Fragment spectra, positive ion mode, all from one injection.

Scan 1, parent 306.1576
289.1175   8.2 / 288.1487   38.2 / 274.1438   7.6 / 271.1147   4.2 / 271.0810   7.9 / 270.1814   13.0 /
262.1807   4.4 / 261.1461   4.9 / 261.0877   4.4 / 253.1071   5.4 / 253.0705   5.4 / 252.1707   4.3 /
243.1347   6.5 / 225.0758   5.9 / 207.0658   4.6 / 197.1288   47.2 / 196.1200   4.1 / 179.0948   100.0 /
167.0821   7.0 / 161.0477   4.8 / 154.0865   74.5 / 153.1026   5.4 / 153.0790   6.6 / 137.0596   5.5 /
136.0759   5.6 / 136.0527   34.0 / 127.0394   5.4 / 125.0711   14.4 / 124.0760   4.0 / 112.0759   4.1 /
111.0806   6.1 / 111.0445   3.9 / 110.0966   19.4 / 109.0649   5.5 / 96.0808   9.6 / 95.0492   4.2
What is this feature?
Neutral losses: HCl to 270.1814. Small ions: 167.0821 C8H11N2O2+, 154.0865 C8H12NO2+, 153.1026 C8H13N2O+, 136.0759 C8H10NO+, 127.0394 C6H7O3+, 125.0711 C6H9N2O+, 111.0806 C7H11O+, 110.0966 C7H12N+, 109.0649 C7H9O+, 96.0808 C6H10N+. Candidate ion formulas, none certain: C12H25N3O4P+ (78% of fragment height). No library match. It comes off at 80 s.

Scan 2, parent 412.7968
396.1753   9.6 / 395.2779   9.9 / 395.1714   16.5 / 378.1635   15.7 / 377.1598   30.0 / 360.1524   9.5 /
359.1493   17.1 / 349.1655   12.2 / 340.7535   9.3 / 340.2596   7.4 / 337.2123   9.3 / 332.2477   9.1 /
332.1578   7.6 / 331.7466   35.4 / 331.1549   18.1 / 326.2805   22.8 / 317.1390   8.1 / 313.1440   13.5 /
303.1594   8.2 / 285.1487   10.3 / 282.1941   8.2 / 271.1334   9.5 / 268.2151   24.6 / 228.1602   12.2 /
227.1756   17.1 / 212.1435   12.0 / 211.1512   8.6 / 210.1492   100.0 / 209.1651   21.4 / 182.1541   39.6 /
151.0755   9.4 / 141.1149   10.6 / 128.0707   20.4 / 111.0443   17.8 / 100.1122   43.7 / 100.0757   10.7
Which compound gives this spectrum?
Small ions: 151.0755 C9H11O2+, 128.0707 C6H10NO2+, 111.0443 C6H7O2+, 100.1122 C6H14N+, 100.0757 C5H10NO+. Formula: undetermined. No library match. It comes off at 315 s.

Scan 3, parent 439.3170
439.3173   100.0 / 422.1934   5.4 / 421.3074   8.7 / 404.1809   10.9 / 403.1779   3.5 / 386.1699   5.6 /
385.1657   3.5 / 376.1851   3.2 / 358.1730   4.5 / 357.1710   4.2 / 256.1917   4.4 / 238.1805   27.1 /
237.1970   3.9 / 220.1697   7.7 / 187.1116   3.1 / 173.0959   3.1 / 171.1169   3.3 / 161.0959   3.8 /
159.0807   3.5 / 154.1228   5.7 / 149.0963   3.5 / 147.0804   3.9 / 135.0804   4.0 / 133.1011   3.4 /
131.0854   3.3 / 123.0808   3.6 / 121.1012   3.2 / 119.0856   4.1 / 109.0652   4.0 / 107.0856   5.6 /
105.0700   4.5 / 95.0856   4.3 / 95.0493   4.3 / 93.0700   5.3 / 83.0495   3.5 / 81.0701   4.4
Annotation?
Best ion formula, uncertain: C24H43N2O5+. It comes off at 333 s.
Peaks:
- 81.0701: C6H9+
- 83.0495: C5H7O+
- 93.0700: C7H9+
- 95.0493: C6H7O+
- 95.0856: C7H11+
- 105.0700: C8H9+
- 107.0856: C8H11+
- 109.0652: C7H9O+
- 119.0856: C9H11+
- 121.1012: C9H13+
- 123.0808: C8H11O+
- 131.0854: C10H11+
- 133.1011: C10H13+
- 135.0804: C9H11O+
- 147.0804: C10H11O+
- 149.0963: C10H13O+
- 154.1228: C9H16NO+
- 159.0807: C11H11O+
- 161.0959: C11H13O+
- 171.1169: C13H15+
- 173.0959: C12H13O+
- 187.1116: C13H15O+
- 220.1697: C14H22NO+
- 237.1970: C14H25N2O+
- 238.1805: C14H24NO2+
- 256.1917: C14H26NO3+
- 421.3074: C24H41N2O4+
- 439.3173: precursor

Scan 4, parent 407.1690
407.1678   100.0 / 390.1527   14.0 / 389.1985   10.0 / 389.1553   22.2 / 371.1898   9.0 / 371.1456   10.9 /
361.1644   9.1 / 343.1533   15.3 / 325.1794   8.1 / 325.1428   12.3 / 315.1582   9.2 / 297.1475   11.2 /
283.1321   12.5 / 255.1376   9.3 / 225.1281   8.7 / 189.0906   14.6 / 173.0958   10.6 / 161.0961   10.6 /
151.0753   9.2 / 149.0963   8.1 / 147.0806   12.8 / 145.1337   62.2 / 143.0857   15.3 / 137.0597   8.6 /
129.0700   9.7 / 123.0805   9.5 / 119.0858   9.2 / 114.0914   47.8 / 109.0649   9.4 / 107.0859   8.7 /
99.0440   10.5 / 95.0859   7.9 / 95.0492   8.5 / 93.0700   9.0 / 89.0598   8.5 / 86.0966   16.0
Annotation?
Neutral losses: CH2O2 to 361.1644, CH2O2 + H2O to 343.1533. Small ions: 173.0958 C12H13O+, 149.0963 C10H13O+, 145.1337 C7H17N2O+, 143.0857 C11H11+, 129.0700 C10H9+, 123.0805 C8H11O+, 119.0858 C9H11+, 114.0914 C6H12NO+, 109.0649 C7H9O+, 107.0859 C8H11+, 99.0440 C5H7O2+, 95.0859 C7H11+, 95.0492 C6H7O+, 93.0700 C7H9+, 89.0598 C4H9O2+, 86.0966 C5H12N+. Possible markers: 86.0966 (leucine or isoleucine immonium). Formula: undetermined. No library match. It comes off at 349 s.

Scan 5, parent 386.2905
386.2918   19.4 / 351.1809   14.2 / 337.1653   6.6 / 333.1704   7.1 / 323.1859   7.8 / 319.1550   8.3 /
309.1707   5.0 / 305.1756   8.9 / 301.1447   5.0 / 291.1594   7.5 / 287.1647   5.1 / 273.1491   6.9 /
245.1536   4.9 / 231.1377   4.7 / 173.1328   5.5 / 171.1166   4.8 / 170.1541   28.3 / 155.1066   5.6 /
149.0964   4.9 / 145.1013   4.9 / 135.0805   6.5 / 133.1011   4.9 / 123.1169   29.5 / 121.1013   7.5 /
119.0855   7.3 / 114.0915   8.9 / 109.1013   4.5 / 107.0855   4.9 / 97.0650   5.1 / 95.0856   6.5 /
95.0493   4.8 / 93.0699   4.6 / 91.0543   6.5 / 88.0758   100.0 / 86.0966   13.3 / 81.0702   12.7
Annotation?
Likely formula C21H39NO5 ([M+H]+, ion C21H40NO5+). It comes off at 446 s.
Peaks:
- 81.0702: C6H9+
- 86.0966: C5H12N+
- 88.0758: C4H10NO+
- 91.0543: C7H7+
- 93.0699: C7H9+
- 95.0493: C6H7O+
- 95.0856: C7H11+
- 97.0650: C6H9O+
- 107.0855: C8H11+
- 109.1013: C8H13+
- 114.0915: C6H12NO+
- 119.0855: C9H11+
- 121.1013: C9H13+
- 123.1169: C9H15+
- 133.1011: C10H13+
- 135.0805: C9H11O+
- 149.0964: C10H13O+
- 155.1066: C9H15O2+
- 170.1541: C10H20NO+
- 171.1166: C13H15+
- 173.1328: C13H17+
- 386.2918: precursor

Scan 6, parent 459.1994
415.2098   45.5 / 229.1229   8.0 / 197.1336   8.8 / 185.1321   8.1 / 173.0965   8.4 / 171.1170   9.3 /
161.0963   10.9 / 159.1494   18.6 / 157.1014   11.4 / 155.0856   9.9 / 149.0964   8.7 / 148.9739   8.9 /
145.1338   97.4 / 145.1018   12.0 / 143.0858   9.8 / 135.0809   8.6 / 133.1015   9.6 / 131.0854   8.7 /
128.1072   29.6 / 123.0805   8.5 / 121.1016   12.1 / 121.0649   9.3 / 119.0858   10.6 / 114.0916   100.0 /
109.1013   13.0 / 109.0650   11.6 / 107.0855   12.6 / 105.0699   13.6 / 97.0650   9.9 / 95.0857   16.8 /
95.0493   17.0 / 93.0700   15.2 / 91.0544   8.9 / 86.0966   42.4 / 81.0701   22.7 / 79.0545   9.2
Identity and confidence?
Neutral losses: CO2 to 415.2098. Small ions: 171.1170 C13H15+, 159.1494 C8H19N2O+, 157.1014 C12H13+, 155.0856 C12H11+, 149.0964 C10H13O+, 145.1338 C7H17N2O+, 143.0858 C11H11+, 135.0809 C9H11O+, 133.1015 C10H13+, 131.0854 C10H11+, 128.1072 C7H14NO+, 123.0805 C8H11O+, 121.1016 C9H13+, 121.0649 C8H9O+, 119.0858 C9H11+, 114.0916 C6H12NO+, 109.1013 C8H13+, 109.0650 C7H9O+, 107.0855 C8H11+, 105.0699 C8H9+, 97.0650 C6H9O+, 95.0857 C7H11+, 95.0493 C6H7O+, 93.0700 C7H9+, 91.0544 C7H7+, 86.0966 C5H12N+, 81.0701 C6H9+, 79.0545 C6H7+. Possible markers: 86.0966 (leucine or isoleucine immonium). Candidate ion formulas, none certain: C21H27N6O6+ (100% of fragment height). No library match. It comes off at 490 s.

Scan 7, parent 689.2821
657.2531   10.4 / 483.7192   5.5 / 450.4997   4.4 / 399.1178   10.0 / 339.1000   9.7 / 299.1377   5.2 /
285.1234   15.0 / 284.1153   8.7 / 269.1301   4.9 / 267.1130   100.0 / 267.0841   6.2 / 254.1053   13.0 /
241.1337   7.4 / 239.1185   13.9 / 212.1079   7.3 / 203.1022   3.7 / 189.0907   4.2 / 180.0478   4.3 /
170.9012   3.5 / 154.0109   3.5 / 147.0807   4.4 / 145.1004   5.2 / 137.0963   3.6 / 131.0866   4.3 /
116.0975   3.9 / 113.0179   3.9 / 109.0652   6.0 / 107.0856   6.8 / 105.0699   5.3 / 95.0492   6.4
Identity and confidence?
Best ion formula, uncertain: C36H41N4O10+. It comes off at 510 s.
Peaks:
- 95.0492: C6H7O+
- 105.0699: C8H9+
- 107.0856: C8H11+
- 109.0652: C7H9O+
- 131.0866: C10H11+
- 147.0807: C10H11O+
- 189.0907: C12H13O2+
- 212.1079: C14H14NO+
- 239.1185: C15H15N2O+
- 241.1337: C15H17N2O+
- 254.1053: C15H14N2O2+•
- 267.1130: C16H15N2O2+
- 285.1234: C16H17N2O3+

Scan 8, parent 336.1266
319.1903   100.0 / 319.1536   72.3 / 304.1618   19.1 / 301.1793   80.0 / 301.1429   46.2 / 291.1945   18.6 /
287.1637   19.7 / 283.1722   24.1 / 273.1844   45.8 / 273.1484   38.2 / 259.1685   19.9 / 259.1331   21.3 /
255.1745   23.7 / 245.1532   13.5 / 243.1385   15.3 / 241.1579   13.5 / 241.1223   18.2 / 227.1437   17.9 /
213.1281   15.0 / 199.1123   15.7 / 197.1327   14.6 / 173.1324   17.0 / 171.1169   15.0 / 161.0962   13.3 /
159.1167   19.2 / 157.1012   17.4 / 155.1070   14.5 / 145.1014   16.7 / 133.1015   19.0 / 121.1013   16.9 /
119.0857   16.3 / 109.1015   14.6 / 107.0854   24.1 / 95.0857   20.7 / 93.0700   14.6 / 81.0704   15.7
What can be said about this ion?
Small ions: 173.1324 C13H17+, 171.1169 C13H15+, 159.1167 C12H15+, 157.1012 C12H13+, 155.1070 C9H15O2+, 133.1015 C10H13+, 121.1013 C9H13+, 119.0857 C9H11+, 109.1015 C8H13+, 107.0854 C8H11+, 95.0857 C7H11+, 93.0700 C7H9+, 81.0704 C6H9+. Formula: undetermined. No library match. It comes off at 510 s.

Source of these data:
Source given for the study: Ocean Environmental Samples
MS platform: Q Exactive
Method: Q Exactive
Dataset: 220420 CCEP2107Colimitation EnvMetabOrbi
